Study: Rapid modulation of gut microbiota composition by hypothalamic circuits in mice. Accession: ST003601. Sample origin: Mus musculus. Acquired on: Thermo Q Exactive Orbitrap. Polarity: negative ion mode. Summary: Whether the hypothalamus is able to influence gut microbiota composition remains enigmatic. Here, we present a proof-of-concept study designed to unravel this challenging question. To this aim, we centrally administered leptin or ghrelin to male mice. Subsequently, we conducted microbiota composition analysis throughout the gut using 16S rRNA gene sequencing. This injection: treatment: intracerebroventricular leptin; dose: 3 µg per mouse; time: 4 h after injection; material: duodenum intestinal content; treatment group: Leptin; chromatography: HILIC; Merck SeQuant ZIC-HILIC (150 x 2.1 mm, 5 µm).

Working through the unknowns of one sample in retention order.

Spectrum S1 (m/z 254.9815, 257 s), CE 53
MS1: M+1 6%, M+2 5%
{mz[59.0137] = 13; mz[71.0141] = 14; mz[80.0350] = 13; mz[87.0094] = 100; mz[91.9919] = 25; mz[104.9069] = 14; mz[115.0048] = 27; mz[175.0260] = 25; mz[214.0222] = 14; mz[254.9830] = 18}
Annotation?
[M-H]- of C6H8O9S; a weak lead is Ascorbic Acid 2-Sulfate, O=S(=O)(O)Oc1c(O)oc(C(O)CO)c1O or something close to it. This scan alone may not settle the call.
Structure candidates for C6H8O9S [M-H]-, most likely first: 0.37 Ascorbic Acid 2-Sulfate, O=S(=O)(O)Oc1c(O)oc(C(O)CO)c1O | 0.63 none of these
Peaks: 254.9830 C6H7O9S- (precursor) | 87.0094 C3H3O3- | 71.0141 C3H3O2- | 59.0137 C2H3O2-

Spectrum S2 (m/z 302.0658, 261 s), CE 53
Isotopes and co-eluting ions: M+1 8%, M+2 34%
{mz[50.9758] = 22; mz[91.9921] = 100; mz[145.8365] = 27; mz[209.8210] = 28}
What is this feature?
Reads as inorganic or metal-containing ion.

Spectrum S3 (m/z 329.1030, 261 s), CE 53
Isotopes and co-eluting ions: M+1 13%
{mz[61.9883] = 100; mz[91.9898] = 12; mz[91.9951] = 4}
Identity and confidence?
Ion formula probably C18H17O6-. This scan alone may not settle the call. Much of the strong signal is not assigned to this ion.

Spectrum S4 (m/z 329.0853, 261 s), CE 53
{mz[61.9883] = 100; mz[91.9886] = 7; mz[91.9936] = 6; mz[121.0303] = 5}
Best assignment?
Unassigned. The spectrum may be mixed.

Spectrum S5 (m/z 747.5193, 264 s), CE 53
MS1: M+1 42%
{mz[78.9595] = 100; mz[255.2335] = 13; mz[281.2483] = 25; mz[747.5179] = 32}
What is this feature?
Probably PA 36:1, C39H75O8P, as [M+HCOO]-. This scan alone may not settle the call.
Peaks: 747.5179 C40H76O10P- (precursor) | 281.2483 C18H33O2- | 255.2335 C16H31O2- | 78.9595 O3P-

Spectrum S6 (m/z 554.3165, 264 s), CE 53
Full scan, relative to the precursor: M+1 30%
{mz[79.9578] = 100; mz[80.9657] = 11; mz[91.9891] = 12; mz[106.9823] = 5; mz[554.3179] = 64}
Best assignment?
Likely formula C29H49NO7S ([M-H]-, ion C29H48NO7S-). This scan alone may not settle the call.
Peaks: 554.3179 C29H48NO7S- (precursor) | 80.9657 HO3S-

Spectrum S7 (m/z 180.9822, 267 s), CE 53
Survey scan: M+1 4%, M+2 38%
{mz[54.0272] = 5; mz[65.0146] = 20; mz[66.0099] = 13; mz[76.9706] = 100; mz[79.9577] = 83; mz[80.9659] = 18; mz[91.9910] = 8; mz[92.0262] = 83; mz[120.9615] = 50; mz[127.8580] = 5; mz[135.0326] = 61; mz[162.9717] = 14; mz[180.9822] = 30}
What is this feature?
Reads as inorganic or metal-containing ion.

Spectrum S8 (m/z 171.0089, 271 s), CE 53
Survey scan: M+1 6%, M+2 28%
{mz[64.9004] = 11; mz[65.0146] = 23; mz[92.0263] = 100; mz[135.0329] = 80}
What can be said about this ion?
Likely formula C5H5ClN4O ([M-H]-, ion C5H4ClN4O-).
Structure candidates for C5H5ClN4O [M-H]-, most likely first: 0.12 6-amino-2-chloropyrimidine-4-carboxamide, NC(=O)c1cc(N)nc(Cl)n1 | 0.88 none of these
Peaks: 92.0263 C4H2N3- loss of CH2ClNO | 65.0146 C3HN2-

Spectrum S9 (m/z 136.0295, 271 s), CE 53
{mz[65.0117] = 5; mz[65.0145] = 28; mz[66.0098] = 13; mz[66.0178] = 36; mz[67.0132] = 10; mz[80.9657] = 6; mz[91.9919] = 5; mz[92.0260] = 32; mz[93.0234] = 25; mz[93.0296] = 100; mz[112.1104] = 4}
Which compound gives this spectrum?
Unknown. The spectrum may be mixed.

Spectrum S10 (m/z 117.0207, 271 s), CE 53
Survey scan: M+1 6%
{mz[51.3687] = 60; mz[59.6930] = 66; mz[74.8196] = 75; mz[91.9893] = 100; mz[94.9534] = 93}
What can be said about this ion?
Ion formula probably C5HN4-. This ion alone may not settle the call. Much of the strong signal is not assigned to this ion.

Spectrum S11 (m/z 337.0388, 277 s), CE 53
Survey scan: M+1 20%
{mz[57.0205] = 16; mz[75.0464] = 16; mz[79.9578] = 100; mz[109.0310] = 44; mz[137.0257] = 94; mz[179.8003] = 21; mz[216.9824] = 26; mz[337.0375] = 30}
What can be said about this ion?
Likely formula C15H14O7S ([M-H]-, ion C15H13O7S-).

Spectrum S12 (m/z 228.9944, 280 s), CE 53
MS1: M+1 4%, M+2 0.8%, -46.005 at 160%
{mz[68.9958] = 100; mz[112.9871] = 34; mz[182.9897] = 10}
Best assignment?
The ion is C4H3F6O4-. Likely class: Organooxygen compounds.
Peaks: 182.9897 C3HF6O2- loss of CH2O2 | 68.9958 CF3-

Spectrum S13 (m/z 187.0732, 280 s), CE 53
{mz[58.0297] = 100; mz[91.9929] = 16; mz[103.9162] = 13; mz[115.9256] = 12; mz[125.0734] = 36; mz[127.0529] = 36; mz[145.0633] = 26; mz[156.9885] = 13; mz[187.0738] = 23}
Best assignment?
Ion formula probably C7H11N2O4-. The spectrum may be mixed.

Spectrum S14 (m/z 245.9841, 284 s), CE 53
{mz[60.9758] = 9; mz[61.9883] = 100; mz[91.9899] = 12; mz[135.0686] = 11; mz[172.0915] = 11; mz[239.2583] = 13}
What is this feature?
Formula candidates: C4H9NO7PS- (score 0.39, explains 49%).

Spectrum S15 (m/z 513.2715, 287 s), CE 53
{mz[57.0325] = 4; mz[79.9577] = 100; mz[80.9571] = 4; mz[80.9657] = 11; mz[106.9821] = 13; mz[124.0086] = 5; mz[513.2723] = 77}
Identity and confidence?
Likely formula C26H43NO7S ([M-H]-, ion C26H42NO7S-). Likely class: Steroids and steroid derivatives. What was isolated is the M+1 isotope of that ion.

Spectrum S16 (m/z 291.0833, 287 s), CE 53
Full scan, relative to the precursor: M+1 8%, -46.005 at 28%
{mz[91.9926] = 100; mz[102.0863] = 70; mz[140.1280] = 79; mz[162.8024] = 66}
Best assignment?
Ion formula probably C10H15N2O8-. This scan alone may not settle the call. Much of the strong signal is not assigned to this ion.

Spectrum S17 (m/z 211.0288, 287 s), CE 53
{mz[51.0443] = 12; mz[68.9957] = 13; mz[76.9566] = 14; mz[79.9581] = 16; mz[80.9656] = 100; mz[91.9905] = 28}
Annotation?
Reads as inorganic or metal-containing ion. The spectrum may be mixed.

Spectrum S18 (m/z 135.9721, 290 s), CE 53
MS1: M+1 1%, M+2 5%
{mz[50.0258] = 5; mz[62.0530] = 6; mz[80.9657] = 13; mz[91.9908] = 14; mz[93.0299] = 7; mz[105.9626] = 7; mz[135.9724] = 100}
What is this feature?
Reads as inorganic or metal-containing ion.

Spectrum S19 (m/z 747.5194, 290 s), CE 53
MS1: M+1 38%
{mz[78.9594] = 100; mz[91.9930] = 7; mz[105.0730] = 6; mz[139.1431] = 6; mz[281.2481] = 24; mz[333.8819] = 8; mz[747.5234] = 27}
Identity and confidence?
Formula candidates: C40H76O10P- (score 0.38, explains 59%).
